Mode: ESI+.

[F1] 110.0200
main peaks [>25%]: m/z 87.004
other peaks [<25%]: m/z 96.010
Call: Likely magnesium adduct ion: MgC2H4N3O+. This scan alone may not settle the call. Estimated probability 0.90. Elutes at 7.4 min.

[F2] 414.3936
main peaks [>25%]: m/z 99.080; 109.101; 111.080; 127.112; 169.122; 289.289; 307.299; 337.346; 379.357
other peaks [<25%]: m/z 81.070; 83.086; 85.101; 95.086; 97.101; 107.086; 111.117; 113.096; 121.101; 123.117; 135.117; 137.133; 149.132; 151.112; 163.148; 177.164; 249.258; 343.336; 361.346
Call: C25H52NO3+; most likely C25H48O3 as [M+NH4]+. No structure assigned. Estimated probability 0.81. Elutes at 7.5 min.
Peaks:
  379.357 C25H47O2+ (H2O + NH3 lost)
  361.346 C25H45O+ (2 H2O + NH3 lost)
  343.336 C25H43+ (H9NO3 lost)
  337.346 C23H45O+ (C2H7NO2 lost)
  177.164 C13H21+
  169.122 C10H17O2+
  163.148 C12H19+
  151.112 C10H15O+
  149.132 C11H17+
  137.133 C10H17+
  135.117 C10H15+
  127.112 C8H15O+
  123.117 C9H15+
  121.101 C9H13+
  113.096 C7H13O+
  111.117 C8H15+
  111.080 C7H11O+
  109.101 C8H13+
  107.086 C8H11+
  99.080 C6H11O+
  97.101 C7H13+
  95.086 C7H11+
  85.101 C6H13+
  83.086 C6H11+
  81.070 C6H9+

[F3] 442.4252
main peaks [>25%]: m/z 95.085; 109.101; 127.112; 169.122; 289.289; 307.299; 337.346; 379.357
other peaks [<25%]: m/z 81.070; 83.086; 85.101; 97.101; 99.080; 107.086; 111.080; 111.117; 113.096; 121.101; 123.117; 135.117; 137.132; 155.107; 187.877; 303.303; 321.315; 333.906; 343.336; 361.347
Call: C27H56NO3+; most likely C27H52O3 as [M+NH4]+. No structure assigned. Estimated probability 0.78. Elutes at 7.5 min.
Peaks:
  379.357 C25H47O2+ (C2H9NO lost)
  361.347 C25H45O+ (C2H11NO2 lost)
  343.336 C25H43+ (C2H13NO3 lost)
  337.346 C23H45O+ (C4H11NO2 lost)
  169.122 C10H17O2+
  155.107 C9H15O2+
  137.132 C10H17+
  135.117 C10H15+
  127.112 C8H15O+
  123.117 C9H15+
  121.101 C9H13+
  113.096 C7H13O+
  111.117 C8H15+
  111.080 C7H11O+
  109.101 C8H13+
  107.086 C8H11+
  99.080 C6H11O+
  97.101 C7H13+
  95.085 C7H11+
  85.101 C6H13+
  83.086 C6H11+
  81.070 C6H9+

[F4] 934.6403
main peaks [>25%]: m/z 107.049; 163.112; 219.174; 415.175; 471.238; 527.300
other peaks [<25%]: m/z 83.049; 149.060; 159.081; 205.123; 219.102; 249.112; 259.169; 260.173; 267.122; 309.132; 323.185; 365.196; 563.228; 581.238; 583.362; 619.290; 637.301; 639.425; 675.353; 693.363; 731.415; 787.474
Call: [M+NH4]+ of C56H84O10, probably CC(C)(C)c1cc(CCC(=O)OCC(CO)(COC(=O)CCc2cc(C(C)(C)C)c(O)c(C(C)(C)C)c2)COC(=O)CCc2cc(C(C)(C)C)c(O)c(C(C)(C)C)c2)cc(C(C)(C)C)c1O. Estimated probability 0.75. Elutes at 7.5 min.
Peaks:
  693.363 C40H53O10+
  639.425 C39H59O7+
  637.301 C36H45O10+
  583.362 C35H51O7+
  581.238 C32H37O10+
  527.300 C31H43O7+
  471.238 C27H35O7+
  415.175 C23H27O7+
  309.132 C16H21O6+
  267.122 C14H19O5+
  259.169 C17H23O2+
  219.174 C15H23O+ (piece *Cc1cc(C(C)(C)C)c(O)c(C(C)(C)C)c1)
  205.123 C13H17O2+
  163.112 C11H15O+
  159.081 C11H11O+
  149.060 C9H9O2+
  107.049 C7H7O+ hydroxybenzyl
  83.049 C5H7O+
Possible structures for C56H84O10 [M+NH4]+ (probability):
  CC(C)(C)c1cc(CCC(=O)OCC(CO)(COC(=O)CCc2cc(C(C)(C)C)c(O)c(C(C)(C)C)c2)COC(=O)CCc2cc(C(C)(C)C)c(O)c(C(C)(C)C)c2)cc(C(C)(C)C)c1O, p=75%
  not listed, p=25%

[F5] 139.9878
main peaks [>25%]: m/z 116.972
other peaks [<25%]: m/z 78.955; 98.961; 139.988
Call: Reads as inorganic or metal-containing ion. This scan alone may not settle the call. Estimated probability 0.78. Elutes at 7.6 min.

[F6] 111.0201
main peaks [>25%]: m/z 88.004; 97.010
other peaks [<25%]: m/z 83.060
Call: Ion formula probably C2H8O3P+. This scan alone may not settle the call. Much of the strong signal is not assigned to this ion. Elutes at 7.6 min.

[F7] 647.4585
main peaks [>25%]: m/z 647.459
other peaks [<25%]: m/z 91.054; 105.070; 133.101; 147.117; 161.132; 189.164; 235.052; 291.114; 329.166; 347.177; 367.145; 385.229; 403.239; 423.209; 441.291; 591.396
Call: [M+H]+ of C42H63O3P; best candidate, uncertain: Irgafos 168, CC(C)(C)c1ccc(OP(Oc2ccc(C(C)(C)C)cc2C(C)(C)C)Oc2ccc(C(C)(C)C)cc2C(C)(C)C)c(C(C)(C)C)c1. Estimated probability 0.62. Elutes at 7.7 min.
Peaks:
  647.459 precursor
  591.396 C38H56O3P+ (C4H8 lost)
  423.209 C26H32O3P+
  403.239 C24H36O3P+
  367.145 C22H24O3P+
  347.177 C20H28O3P+
  291.114 C16H20O3P+
  235.052 C12H12O3P+
  189.164 C14H21+
  161.132 C12H17+
  147.117 C11H15+
  133.101 C10H13+
  105.070 C8H9+
  91.054 C7H7+
Possible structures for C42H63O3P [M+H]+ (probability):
  Irgafos 168, CC(C)(C)c1ccc(OP(Oc2ccc(C(C)(C)C)cc2C(C)(C)C)Oc2ccc(C(C)(C)C)cc2C(C)(C)C)c(C(C)(C)C)c1, p=62%
  tris(3,5-ditert-butylphenyl) phosphite, CC(C)(C)c1cc(OP(Oc2cc(C(C)(C)C)cc(C(C)(C)C)c2)Oc2cc(C(C)(C)C)cc(C(C)(C)C)c2)cc(C(C)(C)C)c1, p=4%
  not listed, p=34%

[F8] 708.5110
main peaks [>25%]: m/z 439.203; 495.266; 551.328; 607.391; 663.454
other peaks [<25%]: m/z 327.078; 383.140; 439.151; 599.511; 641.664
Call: Ranked ion formulas (unconfirmed): C44H71NO4P+ (score 0.15, explains 94%). Mass differences fit C2H7N to 663.454. Elutes at 7.7 min.

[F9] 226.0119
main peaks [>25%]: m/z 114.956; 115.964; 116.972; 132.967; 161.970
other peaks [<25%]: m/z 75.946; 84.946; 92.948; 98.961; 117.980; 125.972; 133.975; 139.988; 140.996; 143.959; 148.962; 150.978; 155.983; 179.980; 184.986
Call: Reads as inorganic or metal-containing ion. Estimated probability 0.80. Elutes at 7.7 min.

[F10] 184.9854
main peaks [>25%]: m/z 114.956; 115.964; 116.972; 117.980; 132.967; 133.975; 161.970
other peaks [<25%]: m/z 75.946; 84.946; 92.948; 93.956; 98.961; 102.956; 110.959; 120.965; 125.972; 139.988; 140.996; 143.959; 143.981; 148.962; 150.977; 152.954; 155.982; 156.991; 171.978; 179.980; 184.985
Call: Reads as inorganic or metal-containing ion. Estimated probability 0.80. Elutes at 7.7 min.

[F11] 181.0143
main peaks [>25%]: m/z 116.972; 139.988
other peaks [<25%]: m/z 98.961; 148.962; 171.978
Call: Reads as inorganic or metal-containing ion. Estimated probability 0.80. Elutes at 7.9 min.

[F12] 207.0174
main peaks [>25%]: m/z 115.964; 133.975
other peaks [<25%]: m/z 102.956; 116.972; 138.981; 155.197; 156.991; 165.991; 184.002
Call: Reads as inorganic or metal-containing ion. This scan alone may not settle the call. Estimated probability 0.78. Elutes at 7.9 min.

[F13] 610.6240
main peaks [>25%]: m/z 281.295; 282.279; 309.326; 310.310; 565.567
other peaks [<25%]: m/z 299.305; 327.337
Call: Ranked ion formulas (unconfirmed): C38H80N3O2+ (score 0.81, explains 100%). Top candidate: [M+H]+ of C38H79N3O2. If C38H80N3O2+: main product ions: 565.567 C36H73N2O2+, 327.337 C20H43N2O+, 310.310 C20H40NO+, 309.326 C20H41N2+, 299.305 C18H39N2O+, 282.279 C18H36NO+, 281.295 C18H37N2+. Mass differences fit C2H7N to 565.567. Elutes at 8.0 min.

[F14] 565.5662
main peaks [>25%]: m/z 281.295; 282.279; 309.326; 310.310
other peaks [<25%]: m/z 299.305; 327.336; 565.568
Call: [M+H]+ of C36H72N2O2; probably N-[2-(hexadecanoylamino)ethyl]octadecanamide, CCCCCCCCCCCCCCCCCC(=O)NCCNC(=O)CCCCCCCCCCCCCCC or a near isomer. Estimated probability 0.73. Elutes at 8.1 min.
Peaks:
  565.568 precursor
  327.336 C20H43N2O+
  310.310 C20H40NO+
  309.326 C20H41N2+
  299.305 C18H39N2O+
  282.279 C18H36NO+
  281.295 C18H37N2+
Possible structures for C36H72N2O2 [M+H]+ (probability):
  N-[2-(hexadecanoylamino)ethyl]octadecanamide, CCCCCCCCCCCCCCCCCC(=O)NCCNC(=O)CCCCCCCCCCCCCCC, p=73%
  not listed, p=27%

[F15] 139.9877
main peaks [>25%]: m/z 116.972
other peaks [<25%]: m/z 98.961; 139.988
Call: Reads as inorganic or metal-containing ion. Estimated probability 0.80. Elutes at 8.1 min.

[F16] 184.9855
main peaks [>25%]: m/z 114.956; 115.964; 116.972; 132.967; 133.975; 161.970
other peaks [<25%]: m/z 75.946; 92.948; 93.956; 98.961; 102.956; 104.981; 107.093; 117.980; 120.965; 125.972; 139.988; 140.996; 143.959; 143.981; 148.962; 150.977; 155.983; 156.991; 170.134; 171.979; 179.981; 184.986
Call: Reads as inorganic or metal-containing ion. Estimated probability 0.80. Elutes at 8.1 min.

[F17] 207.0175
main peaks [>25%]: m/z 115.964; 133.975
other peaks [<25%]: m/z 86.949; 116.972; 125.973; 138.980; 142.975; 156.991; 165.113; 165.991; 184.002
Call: Reads as inorganic or metal-containing ion. This scan alone may not settle the call. Estimated probability 0.78. Elutes at 8.4 min.

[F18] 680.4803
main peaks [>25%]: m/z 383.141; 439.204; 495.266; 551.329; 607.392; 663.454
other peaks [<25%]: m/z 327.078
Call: [M+NH4]+ of C42H63O4P, probably Tris(2,4-di-tert-butylphenyl)phosphate, CC(C)(C)c1ccc(OP(=O)(Oc2ccc(C(C)(C)C)cc2C(C)(C)C)Oc2ccc(C(C)(C)C)cc2C(C)(C)C)c(C(C)(C)C)c1. Likely class: Organic phosphoric acids and derivatives. Estimated probability 0.84. Elutes at 8.6 min.
Peaks:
  663.454 C42H64O4P+ (NH3 lost)
  607.392 C38H56O4P+ (C4H11N lost)
  551.329 C34H48O4P+ (C8H19N lost)
  495.266 C30H40O4P+ (C12H27N lost)
  439.204 C26H32O4P+
  383.141 C22H24O4P+
  327.078 C18H16O4P+
Possible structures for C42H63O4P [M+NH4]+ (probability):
  Tris(2,4-di-tert-butylphenyl)phosphate, CC(C)(C)c1ccc(OP(=O)(Oc2ccc(C(C)(C)C)cc2C(C)(C)C)Oc2ccc(C(C)(C)C)cc2C(C)(C)C)c(C(C)(C)C)c1, p=84%
  not listed, p=16%

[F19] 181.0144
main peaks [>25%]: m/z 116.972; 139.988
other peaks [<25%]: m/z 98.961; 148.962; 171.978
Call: Reads as inorganic or metal-containing ion. Estimated probability 0.80. Elutes at 8.6 min.

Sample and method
Organism or sample type: Homo sapiens
Acquired on: Q Exactive
This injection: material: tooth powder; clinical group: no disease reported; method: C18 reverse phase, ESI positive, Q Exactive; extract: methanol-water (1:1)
Project: phase2 1000 teeth
